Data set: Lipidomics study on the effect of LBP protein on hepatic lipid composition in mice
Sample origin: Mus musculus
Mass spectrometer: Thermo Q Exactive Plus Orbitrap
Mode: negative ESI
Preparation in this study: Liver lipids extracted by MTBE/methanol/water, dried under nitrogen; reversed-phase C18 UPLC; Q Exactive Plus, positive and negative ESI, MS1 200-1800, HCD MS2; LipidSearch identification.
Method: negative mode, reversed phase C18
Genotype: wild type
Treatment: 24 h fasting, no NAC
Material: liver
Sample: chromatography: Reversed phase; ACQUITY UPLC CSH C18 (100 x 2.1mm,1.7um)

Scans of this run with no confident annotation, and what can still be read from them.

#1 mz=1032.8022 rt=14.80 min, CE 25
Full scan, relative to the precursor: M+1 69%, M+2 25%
strong (>30%): 1032.8019 [C61H111NO9P- (precursor)] 303.2329 [C20H31O2-] 283.2641 [C18H35O2-]
medium (5-30%): 746.5703 [C41H81NO8P-] 301.2238 259.2446
Interpretation: Likely formula C61H112NO9P ([M-H]-, ion C61H111NO9P-). Likely class: Glycerophospholipids.
Possible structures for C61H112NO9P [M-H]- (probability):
  30% CCC=CCC=CCC=CCC=CCCCCCCC(=O)OC(COC(=O)CCCCCCCCCCCCCCCCC)COP(=O)(O)OCCNC(=O)CCCCCCCCCCCCCCCCC
  5% CCC=CCC=CCC=CCC=CCCCCCCC(=O)OC(COC(=O)CCCCCCCCCCCCCCCCCCC)COP(=O)(O)OCCNC(=O)CCCCCCCCCCCCCCC
  65% none of these

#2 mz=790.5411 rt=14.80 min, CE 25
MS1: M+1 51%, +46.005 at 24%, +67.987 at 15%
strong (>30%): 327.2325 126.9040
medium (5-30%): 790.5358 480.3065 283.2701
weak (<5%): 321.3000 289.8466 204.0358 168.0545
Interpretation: Ion formula C45H77NO8P-; adduct and structure open. Much of the strong signal is not assigned to this ion.

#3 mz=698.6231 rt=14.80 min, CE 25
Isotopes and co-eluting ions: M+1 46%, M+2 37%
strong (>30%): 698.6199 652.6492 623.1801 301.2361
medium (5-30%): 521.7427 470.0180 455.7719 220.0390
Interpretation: Best ion formula, uncertain: C43H85ClNO3-. Another ion of the same compound would help confirm this. Much of the strong signal is not assigned to this ion.

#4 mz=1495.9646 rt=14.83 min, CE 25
strong (>30%): 415.2253 [C21H36O6P-] 279.2328 [C18H31O2-] 152.9949 [C3H6O5P-]
medium (5-30%): 1495.9662 [C85H141O17P2- (precursor)] 743.4658 695.4654 433.2361 [C21H38O7P-] 327.2323 [C22H31O2-] 78.9578
weak (<5%): 879.4571 831.4589 463.2261 283.2426 96.9685
Interpretation: Likely formula C85H142O17P2 ([M-H]-, ion C85H141O17P2-). Likely class: Glycerophospholipids.

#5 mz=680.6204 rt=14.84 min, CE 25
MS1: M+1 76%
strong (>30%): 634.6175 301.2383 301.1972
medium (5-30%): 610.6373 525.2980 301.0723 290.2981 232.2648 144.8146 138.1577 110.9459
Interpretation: Ion formula C42H82NO5-; adduct and structure open.

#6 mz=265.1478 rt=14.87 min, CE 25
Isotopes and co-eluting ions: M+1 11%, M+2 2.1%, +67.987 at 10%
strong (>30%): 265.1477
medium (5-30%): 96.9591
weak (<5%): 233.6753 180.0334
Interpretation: Reads as inorganic or metal-containing ion. This scan alone may not settle the call.

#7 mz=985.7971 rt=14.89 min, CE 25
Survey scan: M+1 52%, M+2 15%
strong (>30%): 925.7745 [C54H106N2O7P-] 669.5388
medium (5-30%): 965.2181 925.9662 508.2062 255.2339 226.7525 168.0432 [C4H11NO4P-] 104.0209
Interpretation: Likely formula C55H109N2O7P ([M+HCOO]-, ion C56H110N2O9P-). Likely class: Sphingolipids.
Possible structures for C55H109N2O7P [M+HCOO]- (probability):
  9% CCCCCCCCCCCC=CC(OC(=O)CCCCCCCCCCCCCCC)C(COP(=O)([O-])OCC[N+](C)(C)C)NC(=O)CCCCCCCCCCCCCCCCC
  9% CCCCCCCCCCCCCC=CC(OC(=O)CCCCCCCCCCCCCCC)C(COP(=O)([O-])OCC[N+](C)(C)C)NC(=O)CCCCCCCCCCCCCCC
  82% none of these

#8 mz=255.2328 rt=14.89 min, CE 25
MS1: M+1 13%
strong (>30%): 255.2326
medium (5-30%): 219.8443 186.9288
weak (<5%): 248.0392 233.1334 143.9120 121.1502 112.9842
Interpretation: Ion formula C16H31O2-; adduct and structure open. May be an in-source fragment.

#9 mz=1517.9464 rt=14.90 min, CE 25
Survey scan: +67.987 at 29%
strong (>30%): 1517.9580 [C85H140NaO17P2- (precursor)] 279.2325 [C18H31O2-]
medium (5-30%): 1285.4996 1204.5906 901.4381 853.4383 738.8370 415.2266 [C28H31O3-] 409.7014 404.4213 312.0117 301.2268 231.7337 152.9953
Interpretation: A weak lead: CL 76:12, C85H142O17P2, [M+Na-2H]-. Another ion of the same compound would help confirm this.

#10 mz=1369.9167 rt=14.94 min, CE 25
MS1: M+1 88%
strong (>30%): 1369.9199 [C75H135O17P2- (precursor)] 415.2271 [C28H31O3-] 389.2120 [C26H29O3-] 279.2328 [C18H31O2-] 253.2167 [C16H29O2-] 227.2011 [C14H27O2-] 152.9952 [C3H6O5P-]
medium (5-30%): 848.2247 669.4521 643.4361 615.4027 363.1947 [C17H32O6P-] 144.8946 78.9577
Interpretation: Best ion formula, uncertain: C75H135O17P2-. Likely class: Glycerophospholipids.

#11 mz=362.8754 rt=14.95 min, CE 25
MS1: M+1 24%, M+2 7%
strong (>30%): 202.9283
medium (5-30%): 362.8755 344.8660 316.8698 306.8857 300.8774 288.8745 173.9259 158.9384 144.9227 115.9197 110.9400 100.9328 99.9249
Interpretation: Reads as inorganic or metal-containing ion.

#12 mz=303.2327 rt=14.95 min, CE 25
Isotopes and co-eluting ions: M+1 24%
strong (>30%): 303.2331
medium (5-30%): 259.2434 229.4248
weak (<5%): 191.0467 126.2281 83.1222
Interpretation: Best ion formula, uncertain: C20H31O2-. This scan alone may not settle the call.

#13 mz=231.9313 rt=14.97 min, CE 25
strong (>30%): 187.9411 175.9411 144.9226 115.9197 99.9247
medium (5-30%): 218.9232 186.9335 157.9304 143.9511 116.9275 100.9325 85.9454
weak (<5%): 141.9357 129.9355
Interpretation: Reads as inorganic or metal-containing ion.

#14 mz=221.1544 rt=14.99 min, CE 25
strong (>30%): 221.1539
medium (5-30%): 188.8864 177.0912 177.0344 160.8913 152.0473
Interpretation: Ion formula C14H21O2-; adduct and structure open. May be an in-source fragment. The spectrum may be mixed.

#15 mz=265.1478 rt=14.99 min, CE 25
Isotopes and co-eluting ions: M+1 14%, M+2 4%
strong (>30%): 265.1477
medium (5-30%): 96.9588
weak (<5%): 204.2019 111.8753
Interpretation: Best ion formula, uncertain: C12H25O4S-.

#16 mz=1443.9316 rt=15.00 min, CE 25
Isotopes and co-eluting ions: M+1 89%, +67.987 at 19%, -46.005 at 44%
strong (>30%): 1443.9316 [C79H138NaO17P2- (precursor)] 279.2329 [C18H31O2-]
medium (5-30%): 853.4403 827.4238 415.2264 [C28H31O3-] 389.2096 253.2171 [C16H29O2-] 152.9950
weak (<5%): 1181.6980 [C61H108NaO16P2-] 1163.6840 751.4980 591.2103 254.9434 78.9578
Interpretation: Best ion formula, uncertain: C79H138NaO17P2-. Likely class: Glycerophospholipids. Another ion of the same compound would help confirm this.

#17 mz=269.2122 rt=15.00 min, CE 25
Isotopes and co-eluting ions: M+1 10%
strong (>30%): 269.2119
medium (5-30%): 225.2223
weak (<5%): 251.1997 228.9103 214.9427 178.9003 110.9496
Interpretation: Best ion formula, uncertain: C16H29O3-.

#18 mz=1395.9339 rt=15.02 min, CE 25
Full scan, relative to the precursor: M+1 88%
strong (>30%): 1395.9352 [C77H137O17P2- (precursor)] 415.2257 [C21H36O6P-] 279.2329 [C18H31O2-] 253.2171 [C16H29O2-] 152.9950 [C3H6O5P-]
medium (5-30%): 695.4689 669.4503 643.4338 433.2347 [C21H38O7P-] 407.2225 [C26H31O4-] 389.2100 [C19H34O6P-] 363.1942 [C17H32O6P-] 227.2014 [C14H27O2-] 78.9579
Interpretation: Best ion formula, uncertain: C77H137O17P2-.

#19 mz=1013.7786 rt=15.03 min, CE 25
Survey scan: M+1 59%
strong (>30%): 1013.7676 [C58H110O11P- (precursor)] 301.2166 [C20H29O2-] 283.2639 [C18H35O2-] 281.2480 [C18H33O2-] 255.2334 [C16H31O2-]
medium (5-30%): 909.3758 743.1948 741.8289 658.1241 430.5171 257.9804 222.1444 168.0603
Interpretation: Likely formula C58H111O11P ([M-H]-, ion C58H110O11P-). Likely class: Glycerophospholipids.
Possible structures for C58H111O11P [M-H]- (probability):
  18% CCCCCCCCC=CCCCCCCCC(=O)OC(COC(=O)CCCCCCCCCCCCCCC)COP(=O)(O)OCC(CO)OC(=O)CCCCCCCCCCCCCCCCC
  17% CCCCCCCCC=CCCCCCCCC(=O)OC(COC(=O)CCCCCCCCCCCCCCCCC)COP(=O)(O)OCC(CO)OC(=O)CCCCCCCCCCCCCCC
  65% none of these

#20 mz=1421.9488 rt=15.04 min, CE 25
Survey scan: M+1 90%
strong (>30%): 1421.9492 [C79H139O17P2- (precursor)] 415.2256 [C21H36O6P-] 279.2329 [C18H31O2-] 253.2171 [C16H29O2-] 152.9951 [C3H6O5P-]
medium (5-30%): 695.4666 669.4511 433.2360 [C21H38O7P-] 407.2211 [C19H36O7P-] 389.2100 [C19H34O6P-] 78.9579
weak (<5%): 831.4583 805.4432 751.4917
Interpretation: Likely formula C79H140O17P2 ([M-H]-, ion C79H139O17P2-). Likely class: Glycerophospholipids.

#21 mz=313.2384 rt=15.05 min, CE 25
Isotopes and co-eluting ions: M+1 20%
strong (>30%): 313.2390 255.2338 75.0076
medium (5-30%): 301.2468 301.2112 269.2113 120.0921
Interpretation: Likely formula C18H34O4 ([M-H]-, ion C18H33O4-).

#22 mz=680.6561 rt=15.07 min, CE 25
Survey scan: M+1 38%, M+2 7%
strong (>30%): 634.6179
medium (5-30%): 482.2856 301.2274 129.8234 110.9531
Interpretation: Best ion formula, uncertain: C43H86NO4-.

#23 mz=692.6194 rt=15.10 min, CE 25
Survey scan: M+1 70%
strong (>30%): 646.6148 [C42H80NO3-]
medium (5-30%): 539.3962 397.4283 301.2064 199.8650 111.0956 99.1141
Interpretation: Best ion formula, uncertain: C43H82NO5-.

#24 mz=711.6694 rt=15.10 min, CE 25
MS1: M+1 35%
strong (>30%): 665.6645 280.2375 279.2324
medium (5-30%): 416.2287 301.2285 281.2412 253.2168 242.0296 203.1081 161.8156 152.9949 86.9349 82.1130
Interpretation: Ion formula C44H88NO5-; adduct and structure open. What was isolated is the M+1 isotope of that ion.

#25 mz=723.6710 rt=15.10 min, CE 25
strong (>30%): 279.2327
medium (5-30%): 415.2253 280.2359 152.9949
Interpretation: Likely the lipid Cer 44:1;O2 (C44H87NO3, [M+HCOO]-). What was isolated is the M+1 isotope of that ion. The spectrum may be mixed.

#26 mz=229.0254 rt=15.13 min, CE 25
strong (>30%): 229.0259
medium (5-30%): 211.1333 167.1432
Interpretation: Reads as inorganic or metal-containing ion. This scan alone may not settle the call. The spectrum may be mixed.

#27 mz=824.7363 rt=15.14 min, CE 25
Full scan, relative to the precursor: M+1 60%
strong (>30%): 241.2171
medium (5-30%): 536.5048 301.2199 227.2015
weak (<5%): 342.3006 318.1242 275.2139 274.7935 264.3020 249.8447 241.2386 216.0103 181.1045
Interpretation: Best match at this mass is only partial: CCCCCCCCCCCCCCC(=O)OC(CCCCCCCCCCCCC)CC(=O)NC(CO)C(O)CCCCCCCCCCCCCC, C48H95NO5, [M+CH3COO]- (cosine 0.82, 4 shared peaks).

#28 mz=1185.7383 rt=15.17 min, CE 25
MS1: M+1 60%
strong (>30%): 279.2329 [C18H31O2-]
medium (5-30%): 1185.7308 [C63H111O16P2- (precursor)] 695.4689 433.2364 [C21H38O7P-] 415.2271 [C28H31O3-] 301.2193 280.2371 152.9950 [C3H6O5P-]
weak (<5%): 1167.7186 723.9712 723.4788 592.3668 78.9580 [O3P-]
Interpretation: Likely formula C63H112O16P2 ([M-H]-, ion C63H111O16P2-).
Possible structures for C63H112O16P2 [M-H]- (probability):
  30% CCCCCC=CCC=CCCCCCCCC(=O)OCC(O)COP(=O)(O)OCC(O)COP(=O)(O)OCC(COC(=O)CCCCCCCC=CCC=CCCCCC)OC(=O)CCCCCCCC=CCC=CCCCCC
  15% 1,2,2'-trilinoleoyl-,1'-monolysocardiolipin, CCCCCC=CCC=CCCCCCCCC(=O)OCC(COP(=O)(O)OCC(O)COP(=O)(O)OCC(CO)OC(=O)CCCCCCCC=CCC=CCCCCC)OC(=O)CCCCCCCC=CCC=CCCCCC
  55% none of these

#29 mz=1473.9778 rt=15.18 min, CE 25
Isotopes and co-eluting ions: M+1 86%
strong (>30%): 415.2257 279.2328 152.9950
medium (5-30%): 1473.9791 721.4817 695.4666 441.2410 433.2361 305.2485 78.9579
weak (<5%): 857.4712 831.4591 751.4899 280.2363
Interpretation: Best ion formula, uncertain: C83H141O17P2-. What was isolated is the M+2 isotope of that ion.
